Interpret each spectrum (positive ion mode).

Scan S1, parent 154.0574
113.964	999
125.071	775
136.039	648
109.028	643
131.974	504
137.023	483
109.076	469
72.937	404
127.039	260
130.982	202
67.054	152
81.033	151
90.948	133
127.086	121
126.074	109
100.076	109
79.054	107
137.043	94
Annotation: Fragments with one fitting formula: 109.076 C6H9N2+, 79.054 C6H7+. Formula: undetermined. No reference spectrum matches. Eluted at 0.7 min.

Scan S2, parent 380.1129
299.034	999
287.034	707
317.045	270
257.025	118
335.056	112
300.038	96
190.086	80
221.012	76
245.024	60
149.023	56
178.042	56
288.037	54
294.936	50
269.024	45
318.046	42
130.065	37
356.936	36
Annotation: Precursor loses C2H7N to 335.056. Formula: undetermined. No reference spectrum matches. Eluted at 1.5 min.

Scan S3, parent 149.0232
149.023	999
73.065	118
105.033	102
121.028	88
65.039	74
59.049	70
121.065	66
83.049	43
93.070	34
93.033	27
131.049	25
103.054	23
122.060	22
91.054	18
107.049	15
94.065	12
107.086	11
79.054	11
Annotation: The ion is C8H5O3+. Eluted at 1.6 min.

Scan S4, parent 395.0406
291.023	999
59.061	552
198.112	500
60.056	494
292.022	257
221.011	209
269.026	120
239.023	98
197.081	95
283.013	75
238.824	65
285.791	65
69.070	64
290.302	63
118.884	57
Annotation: Fragments with one fitting formula: 69.070 C5H9+, 59.061 C2H7N2+. Formula: undetermined. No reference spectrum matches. Eluted at 1.7 min.

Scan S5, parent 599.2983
249.107	999	C8H14N6NaO2+
216.123	300	C10H18NO4+
184.169	268	C11H22NO+
311.143	259	C10H20N6NaO4+
281.132	192
84.081	163	C5H10N+
298.200	122
123.117	115	C9H15+
102.091	86	C5H12NO+
217.080	65	C7H10N6NaO+
202.107	62
250.109	39
249.081	34
285.179	34
159.065	33
Annotation: Tentative composition C20H40N12NaO8+. This ion alone may not settle the call. Eluted at 2.5 min.

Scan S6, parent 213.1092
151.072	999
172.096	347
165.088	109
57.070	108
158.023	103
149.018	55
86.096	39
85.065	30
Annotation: Fragments with one fitting formula: 172.096 C8H14NO3+, 57.070 C4H9+. Formula: undetermined. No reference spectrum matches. Eluted at 3.0 min.

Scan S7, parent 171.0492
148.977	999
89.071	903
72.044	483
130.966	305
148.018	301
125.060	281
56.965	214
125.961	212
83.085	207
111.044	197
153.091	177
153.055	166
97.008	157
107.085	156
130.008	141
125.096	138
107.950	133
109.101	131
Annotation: Fragments with one fitting formula: 125.060 C7H9O2+, 111.044 C6H7O2+, 107.085 C8H11+, 83.085 C6H11+. Formula: undetermined. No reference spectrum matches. Eluted at 3.2 min.

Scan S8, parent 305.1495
113.060	999	C6H9O2+
181.083	663
164.070	662	C9H10NO2+
163.072	451
136.076	432	C8H10NO+
225.109	282
287.054	245
259.096	184	C15H15O4+
151.073	179
152.070	175	C8H10NO2+
182.081	167	C9H12NO3+
219.065	155	C12H11O4+
287.091	135
243.065	116
305.147	112	C16H21N2O4+ precursor
139.039	107	C7H7O3+
245.044	101
261.074	88
Annotation: Tentative composition C16H21N2O4+. Eluted at 3.3 min.

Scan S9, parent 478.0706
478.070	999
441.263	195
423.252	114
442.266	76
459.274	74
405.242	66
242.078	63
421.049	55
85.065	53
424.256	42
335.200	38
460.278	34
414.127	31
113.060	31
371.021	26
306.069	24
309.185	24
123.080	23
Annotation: The ion is C18H21N3NaO7S2+. This ion alone may not settle the call. Eluted at 3.6 min.

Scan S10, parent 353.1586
161.096	999	C11H13O+
334.079	980
317.138	913	C18H21O5+
177.127	812	C12H17O+
179.106	711	C11H15O2+
175.112	587	C12H15O+
335.082	487
271.133	464	C17H19O3+
299.127	458	C18H19O4+
221.117	456	C13H17O3+
133.101	448	C10H13+
85.028	445	C4H5O2+
119.085	430	C9H11+
203.106	421	C13H15O2+
289.143	386	C17H21O4+
335.147	375
253.122	325	C17H17O2+
99.044	315	C5H7O2+
Annotation: Likely formula C18H24O7 ([M+H]+, ion C18H25O7+). Eluted at 3.7 min.

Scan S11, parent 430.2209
298.180	999	C19H24NO2+
159.117	953	C12H15+
340.190	943	C21H26NO3+
190.086	643	C11H12NO2+
208.097	596	C11H14NO3+
164.070	524	C9H10NO2+
162.055	459	C9H8NO2+
368.185	281	C22H26NO4+
121.065	268	C8H9O+
312.195	236	C20H26NO2+
148.075	184	C9H10NO+
136.076	142	C8H10NO+
341.194	120
299.183	109
412.211	106	C24H30NO5+
394.200	95	C24H28NO4+
191.070	80	C11H11O3+
216.122	80	C10H18NO4+
Annotation: Likely formula C24H31NO6 ([M+H]+, ion C24H32NO6+). Eluted at 3.7 min.

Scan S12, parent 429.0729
388.047	999	C18H14NO7S+
285.020	544	C15H9O4S+
370.036	383	C18H12NO6S+
303.031	260
344.058	251	C17H14NO5S+
347.021	214	C16H11O7S+
329.010	213	C16H9O6S+
429.073	206	C20H17N2O7S+ precursor
337.159	177
389.051	152
365.030	147
298.999	113
387.215	110
211.075	109
317.010	100	C15H9O6S+
301.015	95
411.064	85	C20H15N2O6S+
326.047	82	C17H12NO4S+
Annotation: Tentative composition C20H17N2O7S+. This scan alone may not settle the call. Eluted at 3.9 min.

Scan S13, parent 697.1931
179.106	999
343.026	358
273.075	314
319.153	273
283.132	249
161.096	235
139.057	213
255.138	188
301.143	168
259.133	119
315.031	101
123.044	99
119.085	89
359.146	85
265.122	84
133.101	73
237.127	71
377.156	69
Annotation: Fragments with one fitting formula: 133.101 C10H13+, 123.044 C7H7O2+, 119.085 C9H11+. Formula: undetermined. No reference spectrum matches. Eluted at 3.9 min.

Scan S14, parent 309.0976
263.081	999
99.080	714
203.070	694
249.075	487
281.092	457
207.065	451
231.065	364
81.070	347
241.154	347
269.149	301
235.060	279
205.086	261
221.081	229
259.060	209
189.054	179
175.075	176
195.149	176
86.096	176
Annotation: Fragments with one fitting formula: 99.080 C6H11O+, 86.096 C5H12N+, 81.070 C6H9+. Often a marker: 86.096 (leucine or isoleucine immonium); isomers are possible. Formula: undetermined. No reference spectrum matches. Eluted at 4.0 min.

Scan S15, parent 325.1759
150.091	999	C9H12NO+
325.179	112	C16H25N2O5+ precursor
173.059	103	C11H9O2+
86.096	76	C5H12N+
151.095	47
194.081	40
62.060	36
168.102	36
307.167	32
289.182	31
279.173	31
Annotation: Tentative composition C16H25N2O5+. This spectrum alone may not be enough to confirm it. Eluted at 4.4 min.

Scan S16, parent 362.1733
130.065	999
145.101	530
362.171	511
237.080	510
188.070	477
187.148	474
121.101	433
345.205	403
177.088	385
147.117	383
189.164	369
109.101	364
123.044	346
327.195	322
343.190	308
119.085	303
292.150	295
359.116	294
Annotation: Fragments with one fitting formula: 147.117 C11H15+, 145.101 C11H13+, 130.065 C9H8N+, 123.044 C7H7O2+, 119.085 C9H11+, 109.101 C8H13+. Often a marker: 130.065 (indole methylene); isomers are possible. Formula: undetermined. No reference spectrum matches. Eluted at 4.5 min.

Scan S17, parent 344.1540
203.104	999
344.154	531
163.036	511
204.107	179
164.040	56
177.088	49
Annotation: Tentative composition C18H24NaO5+. What was isolated is the M+1 isotope of that ion. Eluted at 4.5 min.

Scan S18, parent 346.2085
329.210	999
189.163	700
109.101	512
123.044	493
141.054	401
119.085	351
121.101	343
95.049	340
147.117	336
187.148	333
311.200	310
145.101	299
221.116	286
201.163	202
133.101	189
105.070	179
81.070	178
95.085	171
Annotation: Fragments with one fitting formula: 147.117 C11H15+, 145.101 C11H13+, 141.054 C7H9O3+, 133.101 C10H13+, 123.044 C7H7O2+, 119.085 C9H11+, 109.101 C8H13+, 105.070 C8H9+, 95.085 C7H11+, 95.049 C6H7O+, 81.070 C6H9+. Formula: undetermined. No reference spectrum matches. Eluted at 4.5 min.

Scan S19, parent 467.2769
467.276	999	C27H40NaO5+ precursor
449.214	107
283.169	37	C19H23O2+
265.159	33	C19H21O+
293.118	30
109.101	21	C8H13+
81.070	18	C6H9+
95.085	18	C7H11+
107.085	18	C8H11+
121.101	18
85.065	17	C5H9O+
425.268	16	C27H37O4+
431.201	16
247.148	15	C19H19+
69.070	15	C5H9+
450.215	15
417.188	14
267.102	14
Annotation: Likely formula C27H40O5 ([M+Na]+, ion C27H40NaO5+). This ion alone may not settle the call. Eluted at 4.8 min.

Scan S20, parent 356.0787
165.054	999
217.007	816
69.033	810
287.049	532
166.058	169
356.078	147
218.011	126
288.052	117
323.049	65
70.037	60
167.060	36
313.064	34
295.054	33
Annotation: Reads as metal adduct ion. Eluted at 4.9 min.

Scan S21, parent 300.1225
150.055	999	C8H8NO2+
132.044	698	C8H6NO+
282.076	313
259.060	80
107.049	74	C7H7O+
135.080	71	C9H11O+
151.058	37
Annotation: Likely formula C17H17NO4 ([M+H]+, ion C17H18NO4+). Eluted at 4.9 min.

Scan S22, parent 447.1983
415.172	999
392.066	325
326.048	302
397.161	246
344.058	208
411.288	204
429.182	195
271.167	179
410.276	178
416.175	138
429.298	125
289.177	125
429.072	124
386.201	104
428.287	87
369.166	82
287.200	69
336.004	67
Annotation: Likely formula C22H32O8 ([M+Na]+, ion C22H32NaO8+). Eluted at 4.9 min.

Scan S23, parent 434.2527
271.205	999	C19H27O+
120.065	779	C4H10NO3+
416.245	564
417.187	529
403.208	466
401.192	455
102.055	439	C4H8NO2+
398.233	434	C24H32NO4+
135.044	377	C8H7O2+
213.163	370	C16H21+
251.179	334	C19H23+
297.184	309	C20H25O2+
74.060	308	C3H8NO+
269.190	304	C19H25O+
279.174	253
402.196	249
253.195	247	C19H25+
293.117	227
Annotation: Likely formula C24H35NO6 ([M+H]+, ion C24H36NO6+). Eluted at 5.0 min.

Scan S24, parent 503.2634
484.269	999
190.050	795
485.275	553
95.085	440	C7H11+
107.085	382	C8H11+
123.117	380	C9H15+
172.039	352
146.060	351
121.101	314
81.070	305	C6H9+
111.044	291	C6H7O2+
425.268	291	C27H37O4+
227.140	222
467.236	220
164.070	215
163.111	213	C11H15O+
109.101	209	C8H13+
83.085	201	C6H11+
Annotation: Tentative composition C28H39O8+. This scan alone may not settle the call. Eluted at 5.1 min.

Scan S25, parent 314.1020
296.091	999	C17H14NO4+
314.102	380	C17H16NO5+ precursor
297.095	93
287.070	64
236.164	61
254.175	37
Annotation: Likely formula C17H15NO5 ([M+H]+, ion C17H16NO5+). Eluted at 5.1 min.

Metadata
Organism: Alternaria
Mass spectrometer: Q Exactive
This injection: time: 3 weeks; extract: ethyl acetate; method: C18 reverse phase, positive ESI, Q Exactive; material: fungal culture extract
Study: Chemical and Genetic Fungal Diversity
